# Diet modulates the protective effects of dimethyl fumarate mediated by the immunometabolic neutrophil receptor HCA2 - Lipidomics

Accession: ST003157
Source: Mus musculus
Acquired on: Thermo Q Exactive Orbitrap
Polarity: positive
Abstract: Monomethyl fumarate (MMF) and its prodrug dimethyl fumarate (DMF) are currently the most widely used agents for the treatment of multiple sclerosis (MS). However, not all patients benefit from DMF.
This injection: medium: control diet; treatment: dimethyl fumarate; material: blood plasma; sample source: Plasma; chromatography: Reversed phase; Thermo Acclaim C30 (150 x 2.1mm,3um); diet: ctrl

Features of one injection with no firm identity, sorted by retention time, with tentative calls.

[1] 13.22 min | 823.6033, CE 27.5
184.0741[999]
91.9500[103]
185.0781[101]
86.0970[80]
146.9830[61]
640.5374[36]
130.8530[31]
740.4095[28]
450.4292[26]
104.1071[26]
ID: Best ion formula, uncertain: C46H84N2O8P+. Another ion of the same compound would help confirm this. The spectrum may be mixed.

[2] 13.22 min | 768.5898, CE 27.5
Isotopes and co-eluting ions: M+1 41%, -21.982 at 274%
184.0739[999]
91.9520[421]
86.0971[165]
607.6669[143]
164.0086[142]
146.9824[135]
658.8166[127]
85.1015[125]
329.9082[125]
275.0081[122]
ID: Fragments: 184.0739 C5H15NO4P+, 86.0971 C5H12N+, 85.1015 C6H13+. Probably PC O-36:4, C44H82NO7P, as [M+H]+.

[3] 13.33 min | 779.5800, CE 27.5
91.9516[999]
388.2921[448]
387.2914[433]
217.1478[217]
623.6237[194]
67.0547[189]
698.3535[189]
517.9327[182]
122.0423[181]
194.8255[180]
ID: Best ion formula, uncertain: C45H81NO7P+. The selected precursor is its M+1 isotope peak. The spectrum may be mixed.

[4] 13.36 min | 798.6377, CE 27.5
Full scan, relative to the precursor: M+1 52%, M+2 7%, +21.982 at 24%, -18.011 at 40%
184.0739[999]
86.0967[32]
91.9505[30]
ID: C46H89NO7P+; most likely C46H88NO7P as [M+H]+. No structure assigned.

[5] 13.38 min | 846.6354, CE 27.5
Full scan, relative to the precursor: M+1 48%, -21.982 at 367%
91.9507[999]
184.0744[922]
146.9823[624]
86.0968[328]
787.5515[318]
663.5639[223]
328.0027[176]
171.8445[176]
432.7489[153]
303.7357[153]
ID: Best ion formula, uncertain: C48H90NNaO7P+. Class: Glycerophospholipids.

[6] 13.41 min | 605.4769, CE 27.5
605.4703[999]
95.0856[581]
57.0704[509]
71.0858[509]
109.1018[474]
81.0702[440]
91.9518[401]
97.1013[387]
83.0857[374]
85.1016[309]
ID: Tentative formulas, best first: C37H65O6+, score 0.66. If right, neutral C37H64O6, [M+H]+. If C37H65O6+: peaks explained: 95.0856 C7H11+, 71.0858 C5H11+, 57.0704 C4H9+. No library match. The spectrum may be mixed.

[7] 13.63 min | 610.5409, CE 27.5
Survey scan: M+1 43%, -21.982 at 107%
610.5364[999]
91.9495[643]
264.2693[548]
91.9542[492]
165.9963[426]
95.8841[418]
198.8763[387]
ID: Reads as inorganic or metal-containing ion.

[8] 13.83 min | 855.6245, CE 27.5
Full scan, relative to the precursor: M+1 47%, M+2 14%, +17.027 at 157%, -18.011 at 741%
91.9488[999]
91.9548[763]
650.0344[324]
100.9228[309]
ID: Best ion formula, uncertain: C50H89NaO7P+. Another ion of the same compound would help confirm this. Much of the strong signal is not assigned to this ion.

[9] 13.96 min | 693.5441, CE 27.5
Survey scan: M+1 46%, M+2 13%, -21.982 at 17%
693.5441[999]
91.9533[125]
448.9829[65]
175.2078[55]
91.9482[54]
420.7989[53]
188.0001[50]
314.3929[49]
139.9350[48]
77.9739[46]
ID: Reads as inorganic or metal-containing ion.

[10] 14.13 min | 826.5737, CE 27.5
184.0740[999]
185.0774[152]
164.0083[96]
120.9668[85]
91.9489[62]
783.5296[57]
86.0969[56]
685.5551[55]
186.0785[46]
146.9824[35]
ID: Best ion formula, uncertain: C47H82NNaO7P+. Class: Glycerophospholipids. Another ion of the same compound would help confirm this. The spectrum may be mixed.

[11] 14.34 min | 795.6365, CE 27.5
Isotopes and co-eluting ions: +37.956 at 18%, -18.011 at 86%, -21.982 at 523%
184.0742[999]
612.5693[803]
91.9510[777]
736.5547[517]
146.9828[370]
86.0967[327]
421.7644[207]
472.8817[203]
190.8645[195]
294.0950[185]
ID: Fragments: 146.9828 C2H5NaO4P+, 86.0967 C5H12N+. Best ion formula, uncertain: C44H89N2NaO6P+.

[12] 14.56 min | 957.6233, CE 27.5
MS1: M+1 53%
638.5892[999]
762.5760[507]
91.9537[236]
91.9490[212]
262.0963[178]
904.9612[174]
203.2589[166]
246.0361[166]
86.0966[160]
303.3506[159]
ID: Low-mass fragments fit 86.0966 C5H12N+. Often a marker: 86.0966 (leucine or isoleucine immonium); isomers are possible. No formula scored well. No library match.

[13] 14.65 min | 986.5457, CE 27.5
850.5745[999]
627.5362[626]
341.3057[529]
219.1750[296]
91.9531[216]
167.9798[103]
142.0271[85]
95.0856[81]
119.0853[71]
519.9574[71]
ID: Low-mass fragments fit 95.0856 C7H11+. No formula scored well. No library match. The spectrum may be mixed.

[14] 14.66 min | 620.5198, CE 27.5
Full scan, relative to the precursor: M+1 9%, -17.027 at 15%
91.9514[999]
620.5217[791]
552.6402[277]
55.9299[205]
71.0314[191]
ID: Reads as inorganic or metal-containing ion.

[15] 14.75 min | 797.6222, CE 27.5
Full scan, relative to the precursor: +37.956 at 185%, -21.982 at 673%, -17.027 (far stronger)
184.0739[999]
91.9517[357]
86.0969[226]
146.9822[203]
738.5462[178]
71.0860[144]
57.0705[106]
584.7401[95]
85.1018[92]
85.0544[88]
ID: Best ion formula, uncertain: C45H86N2O7P+. Another ion of the same compound would help confirm this.

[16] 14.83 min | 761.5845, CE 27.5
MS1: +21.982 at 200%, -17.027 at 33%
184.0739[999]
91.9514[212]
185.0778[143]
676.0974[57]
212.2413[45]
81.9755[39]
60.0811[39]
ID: Probably PC 34:1, C42H82NO8P, as [M+H]+. The selected precursor is its M+1 isotope peak.

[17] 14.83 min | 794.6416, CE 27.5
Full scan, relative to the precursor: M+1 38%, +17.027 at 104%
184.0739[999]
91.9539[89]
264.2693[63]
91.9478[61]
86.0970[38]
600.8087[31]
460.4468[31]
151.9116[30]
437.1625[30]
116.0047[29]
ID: Best ion formula, uncertain: C47H89NO6P+. Another ion of the same compound would help confirm this.

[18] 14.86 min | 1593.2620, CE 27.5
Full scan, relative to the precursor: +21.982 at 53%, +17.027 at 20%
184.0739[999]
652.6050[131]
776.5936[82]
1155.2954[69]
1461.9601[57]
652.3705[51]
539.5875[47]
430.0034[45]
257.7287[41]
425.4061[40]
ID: Probably PC 36:1, C44H86NO8P, as [2M+NH4]+. Another ion of the same compound would help confirm this.

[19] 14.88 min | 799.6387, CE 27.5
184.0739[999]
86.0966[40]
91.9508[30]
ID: Probably PC O-38:3, C46H88NO7P, as [M+H]+. The selected precursor is its M+1 isotope peak. The spectrum may be mixed.

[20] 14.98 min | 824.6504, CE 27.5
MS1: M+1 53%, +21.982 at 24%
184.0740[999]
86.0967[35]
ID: C48H91NO7P+; most likely C48H90NO7P as [M+H]+. No structure assigned. Class: Glycerophospholipids. A better scan would help confirm this.

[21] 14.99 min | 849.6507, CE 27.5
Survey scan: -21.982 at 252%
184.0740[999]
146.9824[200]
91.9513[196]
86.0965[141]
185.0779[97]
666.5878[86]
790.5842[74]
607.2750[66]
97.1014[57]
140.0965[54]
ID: Low-mass fragments fit 97.1014 C7H13+, 86.0965 C5H12N+. No formula scored well. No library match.

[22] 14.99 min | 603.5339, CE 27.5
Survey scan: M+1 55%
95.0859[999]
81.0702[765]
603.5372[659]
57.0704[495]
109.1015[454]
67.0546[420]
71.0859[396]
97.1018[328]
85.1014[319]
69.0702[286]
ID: Assigned ions: 109.1015 C8H13+, 95.0859 C7H11+, 81.0702 C6H9+, 71.0859 C5H11+, 67.0546 C5H7+, 57.0704 C4H9+. Best ion formula, uncertain: C39H71O4+.

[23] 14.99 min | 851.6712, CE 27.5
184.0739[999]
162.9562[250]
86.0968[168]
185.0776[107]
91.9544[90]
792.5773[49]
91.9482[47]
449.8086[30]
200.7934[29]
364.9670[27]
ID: Probably PC O-42:5, C50H92NO7P, as [M+H]+. The selected precursor is its M+1 isotope peak. The spectrum may be mixed.

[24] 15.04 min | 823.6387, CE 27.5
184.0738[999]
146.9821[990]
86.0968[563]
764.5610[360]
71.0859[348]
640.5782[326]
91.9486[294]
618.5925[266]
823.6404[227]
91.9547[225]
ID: Best ion formula, uncertain: C46H90NNaO7P+. Class: Glycerophospholipids. The selected precursor is its M+1 isotope peak. The spectrum may be mixed.

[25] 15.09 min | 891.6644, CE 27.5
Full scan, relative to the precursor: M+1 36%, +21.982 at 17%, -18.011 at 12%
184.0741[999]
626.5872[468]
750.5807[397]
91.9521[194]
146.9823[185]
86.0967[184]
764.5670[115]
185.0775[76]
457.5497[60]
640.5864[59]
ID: Probably PC 44:6, C52H92NO8P, as [M+H]+. The selected precursor is its M+1 isotope peak.

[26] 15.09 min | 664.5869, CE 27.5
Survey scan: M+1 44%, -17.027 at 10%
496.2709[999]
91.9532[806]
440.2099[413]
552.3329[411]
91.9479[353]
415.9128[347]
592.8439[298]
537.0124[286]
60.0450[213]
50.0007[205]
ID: Best ion formula, uncertain: C41H78NO5+. A better scan would help confirm this. Much of the strong signal is not assigned to this ion.

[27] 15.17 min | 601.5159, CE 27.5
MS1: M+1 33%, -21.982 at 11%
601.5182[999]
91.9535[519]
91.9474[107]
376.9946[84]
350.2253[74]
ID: Reads as inorganic or metal-containing ion.

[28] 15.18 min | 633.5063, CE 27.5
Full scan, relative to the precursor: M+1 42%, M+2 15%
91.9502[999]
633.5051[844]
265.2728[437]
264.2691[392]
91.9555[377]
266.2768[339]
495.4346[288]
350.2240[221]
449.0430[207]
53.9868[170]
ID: Ion formula C37H70NaO6+; adduct and structure open. Another ion of the same compound would help confirm this. Much of the strong signal is not assigned to this ion.

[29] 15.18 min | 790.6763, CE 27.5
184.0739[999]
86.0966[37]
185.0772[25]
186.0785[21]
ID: Probably PC O-37:0, C45H92NO7P, as [M+H]+. The spectrum may be mixed.

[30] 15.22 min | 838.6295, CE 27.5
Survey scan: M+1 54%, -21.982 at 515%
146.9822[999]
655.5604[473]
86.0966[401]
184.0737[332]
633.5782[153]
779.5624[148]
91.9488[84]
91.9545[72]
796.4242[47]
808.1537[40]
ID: Precursor loses C3H9N to 779.5624. Probably PC 38:1, C46H90NO8P, as [M+Na]+. Another ion of the same compound would help confirm this.
